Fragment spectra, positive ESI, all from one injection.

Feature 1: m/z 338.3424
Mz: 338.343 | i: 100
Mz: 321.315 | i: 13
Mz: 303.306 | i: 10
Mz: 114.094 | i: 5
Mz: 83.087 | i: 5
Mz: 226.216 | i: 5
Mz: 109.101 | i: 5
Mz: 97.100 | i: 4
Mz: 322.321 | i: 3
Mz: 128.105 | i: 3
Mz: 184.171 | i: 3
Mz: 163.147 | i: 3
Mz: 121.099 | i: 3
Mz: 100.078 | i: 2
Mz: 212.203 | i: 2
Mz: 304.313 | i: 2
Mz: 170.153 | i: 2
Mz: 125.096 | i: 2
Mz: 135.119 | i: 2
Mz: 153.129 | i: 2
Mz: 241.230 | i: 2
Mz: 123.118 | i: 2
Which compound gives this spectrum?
Ion formula C22H44NO+; adduct and structure open. A better scan would help confirm this. Retention time: 8.4 min.

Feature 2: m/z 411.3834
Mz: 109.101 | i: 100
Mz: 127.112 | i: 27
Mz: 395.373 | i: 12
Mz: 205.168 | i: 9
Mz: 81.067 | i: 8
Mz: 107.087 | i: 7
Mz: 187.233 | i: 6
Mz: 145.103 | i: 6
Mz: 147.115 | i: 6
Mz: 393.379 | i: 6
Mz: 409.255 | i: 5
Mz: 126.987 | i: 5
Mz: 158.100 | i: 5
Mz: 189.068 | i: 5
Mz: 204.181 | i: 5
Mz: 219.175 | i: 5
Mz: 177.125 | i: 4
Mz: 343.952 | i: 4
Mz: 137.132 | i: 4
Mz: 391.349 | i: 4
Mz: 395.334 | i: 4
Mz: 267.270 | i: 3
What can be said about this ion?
Ion formula C26H51O3+; adduct and structure open. A better scan would help confirm this. (p = 0.96). Retention time: 8.4 min.
Fragment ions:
- 219.175: C15H23O+ (C11H28O2 lost)
- 137.132: C10H17+
- 127.112: C8H15O+
- 109.101: C8H13+

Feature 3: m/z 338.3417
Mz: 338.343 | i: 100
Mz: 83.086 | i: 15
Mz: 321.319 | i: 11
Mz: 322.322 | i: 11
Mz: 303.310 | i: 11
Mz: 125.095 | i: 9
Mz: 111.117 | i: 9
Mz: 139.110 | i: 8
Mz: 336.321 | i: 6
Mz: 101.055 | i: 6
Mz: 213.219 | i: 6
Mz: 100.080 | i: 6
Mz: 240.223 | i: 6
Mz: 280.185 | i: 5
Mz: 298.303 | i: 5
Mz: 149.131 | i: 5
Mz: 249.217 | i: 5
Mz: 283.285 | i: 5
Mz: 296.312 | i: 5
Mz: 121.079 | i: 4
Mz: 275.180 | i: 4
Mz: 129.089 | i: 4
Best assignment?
A weak lead: FA 22:1 amide, C22H43NO, [M+H]+. Retention time: 8.3 min.

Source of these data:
Species: Homo sapiens
Instrument: maXis impact HD
Material: stool (fecal swab)
Extract: 90% ethanol-water
Method: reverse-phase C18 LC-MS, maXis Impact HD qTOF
Data set: American Gut Phase 1 - Metabolomics
Repository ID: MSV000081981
